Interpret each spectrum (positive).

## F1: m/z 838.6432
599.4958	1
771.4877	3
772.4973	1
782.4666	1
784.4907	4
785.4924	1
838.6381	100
Ion formula C46H89NNaO10+; adduct and structure open. Another ion of the same compound would help confirm this. tR 678 s.

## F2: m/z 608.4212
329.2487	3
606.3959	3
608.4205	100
Tentative composition C36H60NNaO3P+. Another ion of the same compound would help confirm this. tR 672 s.

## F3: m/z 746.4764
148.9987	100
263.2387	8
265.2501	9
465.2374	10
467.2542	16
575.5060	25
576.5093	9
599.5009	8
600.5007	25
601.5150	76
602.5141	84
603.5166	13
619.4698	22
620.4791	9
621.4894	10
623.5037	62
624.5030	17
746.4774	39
Formula: undetermined. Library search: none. tR 656 s.

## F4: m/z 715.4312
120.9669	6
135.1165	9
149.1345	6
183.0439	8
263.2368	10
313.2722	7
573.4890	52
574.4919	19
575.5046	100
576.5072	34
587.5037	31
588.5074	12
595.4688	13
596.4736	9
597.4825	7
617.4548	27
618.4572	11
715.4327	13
Losses from the precursor: H3PO4 to 617.4548. Low-mass fragments fit 149.1345 C11H17+. Formula: undetermined. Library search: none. tR 643 s.

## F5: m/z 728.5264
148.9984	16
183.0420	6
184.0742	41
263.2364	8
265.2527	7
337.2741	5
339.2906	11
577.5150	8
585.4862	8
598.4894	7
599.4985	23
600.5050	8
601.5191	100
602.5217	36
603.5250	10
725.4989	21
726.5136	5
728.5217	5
Tentative composition C40H75NO8P+. The call may need more than this one scan. tR 630 s.
Peak formulas, by exact mass: 728.5217 C40H75NO8P+ (precursor); 601.5191 C39H69O4+ (loss of CH6NO4P); 600.5050 C38H66NO4+ (loss of C2H9O4P); 598.4894 C38H64NO4+ (loss of C2H11O4P); 339.2906 C21H39O3+; 337.2741 C21H37O3+; 265.2527 C18H33O+; 184.0742 C5H15NO4P+; 183.0420 C5H12O5P+
Possible structures for C40H71O8P [M+NH4]+ (probability): CCCCCC=CCC=CCCCCCCCC(=O)OCC(COP(=O)(O)OC)OC(=O)CCCCCCCC=CCC=CCCCCC (23%); not listed (77%)

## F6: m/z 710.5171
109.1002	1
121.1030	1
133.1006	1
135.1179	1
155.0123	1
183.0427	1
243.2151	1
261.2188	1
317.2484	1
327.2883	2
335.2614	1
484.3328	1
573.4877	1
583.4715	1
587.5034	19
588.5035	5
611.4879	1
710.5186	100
Tentatively the lipid HexCer 32:1;O3 (C38H73NO9, [M+Na]+). Another ion of the same compound would help confirm this. tR 572 s.
Peak formulas, by exact mass: 710.5186 C38H73NNaO9+ (precursor); 611.4879 C34H68NaO7+ (loss of C4H5NO2); 587.5034 C36H68NaO4+ (loss of C2H5NO5); 484.3328 C26H46NO7+; 335.2614 C21H35O3+; 135.1179 C10H15+; 121.1030 C9H13+

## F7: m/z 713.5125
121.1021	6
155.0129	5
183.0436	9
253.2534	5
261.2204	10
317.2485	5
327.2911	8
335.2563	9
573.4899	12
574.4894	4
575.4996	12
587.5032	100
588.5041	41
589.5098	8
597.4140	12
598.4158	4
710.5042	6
Likely formula C40H73O8P ([M+H]+, ion C40H74O8P+). tR 568 s.

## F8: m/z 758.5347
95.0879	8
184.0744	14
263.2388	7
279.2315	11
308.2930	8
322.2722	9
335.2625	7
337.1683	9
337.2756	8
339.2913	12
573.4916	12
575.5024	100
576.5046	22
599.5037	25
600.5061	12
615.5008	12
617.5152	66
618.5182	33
Tentative composition C41H77NO9P+. Class: Glycerophospholipids. tR 601 s.
Peak formulas, by exact mass: 617.5152 C39H69O5+ (loss of C2H8NO4P); 615.5008 C39H67O5+ (loss of C2H10NO4P); 599.5037 C39H67O4+ (loss of C2H10NO5P); 573.4916 C37H65O4+ (loss of C4H12NO5P); 339.2913 C21H39O3+; 337.2756 C21H37O3+; 337.1683 C18H25O6+; 263.2388 C18H31O+; 184.0744 C5H15NO4P+

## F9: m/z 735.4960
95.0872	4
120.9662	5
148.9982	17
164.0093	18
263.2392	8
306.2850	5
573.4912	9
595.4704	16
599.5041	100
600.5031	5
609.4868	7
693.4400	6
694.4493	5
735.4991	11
Likely formula C40H73O8P ([M+Na]+, ion C40H73NaO8P+). tR 697 s.
Peak formulas, by exact mass: 735.4991 C40H73NaO8P+ (precursor); 263.2392 C18H31O+; 164.0093 C6H5NaO4+•; 148.9982 C2H7NaO4P+; 95.0872 C7H11+
Possible structures for C40H73O8P [M+Na]+ (probability): CCCCCC=CCC=CCCCCCCCCCC(=O)OC(COC(=O)CCCCCCCC=CCCCCC)COP(=O)(O)OCC (8%); CCCCCCC=CCC=CCCCCCCCC(=O)OC(COC(=O)CCCCCCCC=CCCCCCC)COP(=O)(O)OCC (7%); CCCCCC=CCC=CCCCCCCCC(=O)OC(COC(=O)CCCCCCCC=CCCCCCCC)COP(=O)(O)OCC (6%); CCCCC=CCCCCCCCC(=O)OCC(COP(=O)(O)OCC)OC(=O)CCCCCCCCCC=CCC=CCCCCCC (5%); CCCC=CCCCCCCCC(=O)OCC(COP(=O)(O)OCC)OC(=O)CCCCCCCCCCCC=CCC=CCCCCC (3%); not listed (71%)

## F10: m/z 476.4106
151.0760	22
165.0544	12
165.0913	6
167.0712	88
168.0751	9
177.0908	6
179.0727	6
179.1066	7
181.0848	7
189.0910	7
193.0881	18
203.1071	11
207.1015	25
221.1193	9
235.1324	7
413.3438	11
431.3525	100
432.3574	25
Losses from the precursor: C2H7N to 431.3525. Candidate ion formulas, none certain: C30H54NO3+ 0.75. Under C30H54NO3+: peaks explained: 431.3525 C28H47O3+, 413.3438 C28H45O2+, 221.1193 C13H17O3+, 203.1071 C13H15O2+, 193.0881 C11H13O3+, 189.0910 C12H13O2+, 179.1066 C11H15O2+, 179.0727 C10H11O3+, 167.0712 C9H11O3+, 165.0913 C10H13O2+, 151.0760 C9H11O2+. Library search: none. tR 640 s.

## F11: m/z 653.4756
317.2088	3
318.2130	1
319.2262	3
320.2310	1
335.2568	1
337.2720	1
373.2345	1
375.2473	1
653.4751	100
Tentative composition C39H66NaO6+. tR 631 s.
Peak formulas, by exact mass: 653.4751 C39H66NaO6+ (precursor); 337.2720 C19H38NaO3+; 335.2568 C19H36NaO3+; 319.2262 C18H32NaO3+; 317.2088 C18H30NaO3+

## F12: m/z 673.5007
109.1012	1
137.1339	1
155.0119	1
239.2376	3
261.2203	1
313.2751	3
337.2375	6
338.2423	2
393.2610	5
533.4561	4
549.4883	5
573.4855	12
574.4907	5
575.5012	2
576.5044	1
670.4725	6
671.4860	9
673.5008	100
Tentative composition C39H70NaO7+. tR 600 s.
Peak formulas, by exact mass: 673.5008 C39H70NaO7+ (precursor); 575.5012 C35H68NaO4+ (loss of C4H2O3); 573.4855 C35H66NaO4+ (loss of C4H4O3); 533.4561 C32H62NaO4+ (loss of C7H8O3); 313.2751 C19H37O3+; 261.2203 C16H30NaO+; 239.2376 C16H31O+; 137.1339 C10H17+; 109.1012 C8H13+

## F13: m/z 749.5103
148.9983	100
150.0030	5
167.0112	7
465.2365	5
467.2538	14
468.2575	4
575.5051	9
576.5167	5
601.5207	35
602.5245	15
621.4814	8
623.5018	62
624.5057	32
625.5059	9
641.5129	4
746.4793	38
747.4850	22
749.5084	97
Likely formula C41H75O8P ([M+Na]+, ion C41H75NaO8P+). tR 697 s.
Peak formulas, by exact mass: 749.5084 C41H75NaO8P+ (precursor); 641.5129 C39H70NaO5+ (loss of C2H5O3P); 467.2538 C23H41NaO6P+; 148.9983 C2H7NaO4P+
Possible structures for C41H75O8P [M+Na]+ (probability): CCCCCC=CCC=CCCCCCCCC(=O)OC(COC(=O)CCCCCCCC=CCCCCCCCC)COP(=O)(O)OCC (30%); CCC=CCC=CCC=CCCCCCCCCCC(=O)OC(COC(=O)CCCCCCCCCCCCCCC)COP(=O)(O)OCC (8%); CCCC=CCC=CCCCCCCCC(=O)OC(COC(=O)CCCCCCCCCC=CCCCCCCCC)COP(=O)(O)OCC (4%); not listed (58%)

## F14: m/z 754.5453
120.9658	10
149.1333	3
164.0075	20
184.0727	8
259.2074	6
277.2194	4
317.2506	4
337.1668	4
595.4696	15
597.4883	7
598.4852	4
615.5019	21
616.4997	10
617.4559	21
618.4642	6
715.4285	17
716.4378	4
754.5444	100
Low-mass fragments fit 149.1333 C11H17+. Formula: undetermined. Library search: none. tR 581 s.

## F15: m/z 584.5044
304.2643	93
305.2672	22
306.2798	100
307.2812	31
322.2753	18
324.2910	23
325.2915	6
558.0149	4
Likely formula C38H65NO3 ([M+H]+, ion C38H66NO3+). Class: Fatty Acyls. tR 659 s.
Peak formulas, by exact mass: 324.2910 C20H38NO2+; 322.2753 C20H36NO2+; 306.2798 C20H36NO+; 304.2643 C20H34NO+
Possible structures for C38H65NO3 [M+H]+ (probability): CCC=CCC=CCC=CCCCCCCCC(=O)NCCOC(=O)CCCCCCCC=CCC=CCCCCC (in silico) (11%); not listed (89%)

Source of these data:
Source given for the study: food metagenome
Mass spectrometer: maXis
Study design: A large collection of diverse food and beverage samples analysed by untargeted LC-MS/MS under the Global FoodOmics protocol. The data are used to build a food chemical inventory and molecular family trees (Qemistree). There is no experimental intervention.
This injection: material: lentil_red
Title: GFOP - subsets - Qemistree
